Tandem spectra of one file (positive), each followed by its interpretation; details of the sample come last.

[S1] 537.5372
dominant (> 50 %) at m/z 282.280 [C18H36NO+].
major (15–50 %) at m/z 537.537 [C34H69N2O2+ precursor]	283.285.
minor (4–15 %) at m/z 281.297 [C18H37N2+]	299.306 [C18H39N2O+]	300.311.
trace (≤ 4 %) at m/z 282.236.
-> Tentatively N-[2-(hexadecanoylamino)ethyl]hexadecanamide, CCCCCCCCCCCCCCCC(=O)NCCNC(=O)CCCCCCCCCCCCCCC or a related isomer (C34H68N2O2, [M+H]+). Class: Fatty Acyls. Elutes at 623 s.
Structure candidates for C34H68N2O2 [M+H]+, most likely first: N-[2-(hexadecanoylamino)ethyl]hexadecanamide, CCCCCCCCCCCCCCCC(=O)NCCNC(=O)CCCCCCCCCCCCCCC (0.68); other (0.32)

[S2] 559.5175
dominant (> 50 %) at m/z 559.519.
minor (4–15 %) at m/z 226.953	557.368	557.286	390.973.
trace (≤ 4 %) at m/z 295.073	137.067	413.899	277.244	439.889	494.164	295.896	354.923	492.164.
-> Tentative composition C34H68N2NaO2+. This ion alone may not settle the call. Elutes at 618 s.

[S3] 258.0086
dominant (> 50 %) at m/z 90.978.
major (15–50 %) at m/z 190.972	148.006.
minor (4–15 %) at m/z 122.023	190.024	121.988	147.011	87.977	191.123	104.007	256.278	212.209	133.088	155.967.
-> Likely inorganic or metal-containing ion. Elutes at 579 s.

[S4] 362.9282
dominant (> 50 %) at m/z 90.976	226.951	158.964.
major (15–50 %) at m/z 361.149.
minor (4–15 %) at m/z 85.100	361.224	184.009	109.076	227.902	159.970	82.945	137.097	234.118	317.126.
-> Likely inorganic or metal-containing ion. Elutes at 602 s.

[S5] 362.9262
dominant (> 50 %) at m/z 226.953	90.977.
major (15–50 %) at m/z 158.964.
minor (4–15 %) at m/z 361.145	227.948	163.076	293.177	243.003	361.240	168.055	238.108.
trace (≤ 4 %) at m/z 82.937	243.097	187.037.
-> Likely inorganic or metal-containing ion. Elutes at 615 s.

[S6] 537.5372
dominant (> 50 %) at m/z 282.280 [C18H36NO+]	537.534 [C34H69N2O2+ precursor].
major (15–50 %) at m/z 283.281	281.298 [C18H37N2+]	299.307 [C18H39N2O+].
minor (4–15 %) at m/z 190.024	300.300	468.979	331.946	420.013	101.064	221.130	386.998	193.164.
-> Tentatively N-[2-(hexadecanoylamino)ethyl]hexadecanamide, CCCCCCCCCCCCCCCC(=O)NCCNC(=O)CCCCCCCCCCCCCCC or a related isomer (C34H68N2O2, [M+H]+). Class: Fatty Acyls. Elutes at 621 s.
Structure candidates for C34H68N2O2 [M+H]+, most likely first: N-[2-(hexadecanoylamino)ethyl]hexadecanamide, CCCCCCCCCCCCCCCC(=O)NCCNC(=O)CCCCCCCCCCCCCCC (0.68); other (0.32)

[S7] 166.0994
dominant (> 50 %) at m/z 166.098 [C8H12N3O+ precursor]	124.088 [C6H10N3+ (loss of C2H2O)].
minor (4–15 %) at m/z 125.083	148.078.
trace (≤ 4 %) at m/z 107.061 [C6H7N2+ (loss of C2H5NO)]	151.015.
-> C8H12N3O+; most likely C8H11N3O as [M+H]+. No structure assigned. Elutes at 580 s.
Structure candidates for C8H11N3O [M+H]+, most likely first: CC(=O)Nc1ccc(C)c(N)n1 (in silico) (0.08); N-(2,4-diaminophenyl)acetamide, CC(=O)Nc1ccc(N)cc1N (0.08); CC(=O)Nc1nc(N)ccc1C (in silico) (0.04); CC(=O)Nc1cc(C)cc(N)n1 (in silico) (0.04); other (0.76)

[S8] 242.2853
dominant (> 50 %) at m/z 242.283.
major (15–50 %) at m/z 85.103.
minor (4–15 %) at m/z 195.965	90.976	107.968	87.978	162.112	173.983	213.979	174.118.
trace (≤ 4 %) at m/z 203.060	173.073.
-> Tentative composition C16H36N+. Elutes at 629 s.

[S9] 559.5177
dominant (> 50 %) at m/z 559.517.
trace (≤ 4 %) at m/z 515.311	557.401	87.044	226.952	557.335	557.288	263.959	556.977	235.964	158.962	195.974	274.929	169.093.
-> Tentative composition C34H68N2NaO2+. This ion alone may not settle the call. Elutes at 620 s.

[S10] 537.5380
dominant (> 50 %) at m/z 282.281 [C18H36NO+]	537.535 [C34H69N2O2+ precursor].
major (15–50 %) at m/z 283.285	299.306 [C18H39N2O+]	281.298.
minor (4–15 %) at m/z 300.310	190.019.
-> Tentatively N-[2-(hexadecanoylamino)ethyl]hexadecanamide, CCCCCCCCCCCCCCCC(=O)NCCNC(=O)CCCCCCCCCCCCCCC or a related isomer (C34H68N2O2, [M+H]+). This scan alone may not settle the call. Elutes at 622 s.
Structure candidates for C34H68N2O2 [M+H]+, most likely first: N-[2-(hexadecanoylamino)ethyl]hexadecanamide, CCCCCCCCCCCCCCCC(=O)NCCNC(=O)CCCCCCCCCCCCCCC (0.68); other (0.32)

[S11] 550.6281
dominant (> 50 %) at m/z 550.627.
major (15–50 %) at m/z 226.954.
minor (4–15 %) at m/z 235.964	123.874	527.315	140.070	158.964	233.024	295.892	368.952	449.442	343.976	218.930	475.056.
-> Tentative composition C38H80N+. Elutes at 596 s.

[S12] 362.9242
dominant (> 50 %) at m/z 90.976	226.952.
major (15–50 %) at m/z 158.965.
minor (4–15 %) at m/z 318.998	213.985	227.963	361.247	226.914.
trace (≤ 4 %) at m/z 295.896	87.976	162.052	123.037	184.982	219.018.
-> Likely inorganic or metal-containing ion. Elutes at 617 s.

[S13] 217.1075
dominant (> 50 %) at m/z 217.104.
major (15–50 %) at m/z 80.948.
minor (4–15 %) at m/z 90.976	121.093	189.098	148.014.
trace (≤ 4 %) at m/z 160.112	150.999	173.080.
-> Likely inorganic or metal-containing ion. This scan alone may not settle the call. Elutes at 595 s.

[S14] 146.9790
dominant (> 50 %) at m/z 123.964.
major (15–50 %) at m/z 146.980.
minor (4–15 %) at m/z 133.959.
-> Likely inorganic or metal-containing ion. Elutes at 586 s.

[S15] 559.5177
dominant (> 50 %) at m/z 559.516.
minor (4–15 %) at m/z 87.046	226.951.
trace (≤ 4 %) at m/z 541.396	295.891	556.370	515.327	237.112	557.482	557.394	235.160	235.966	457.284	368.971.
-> Tentative composition C34H68N2NaO2+. This ion alone may not settle the call. Elutes at 619 s.

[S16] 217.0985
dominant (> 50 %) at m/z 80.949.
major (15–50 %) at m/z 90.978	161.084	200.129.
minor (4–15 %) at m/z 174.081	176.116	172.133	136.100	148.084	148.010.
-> Likely inorganic or metal-containing ion. This scan alone may not settle the call. Elutes at 589 s.

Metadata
Acquired on: impact
Run type: blank
Method: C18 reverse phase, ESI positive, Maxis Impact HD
Data set: Malawi Legume Study
MassIVE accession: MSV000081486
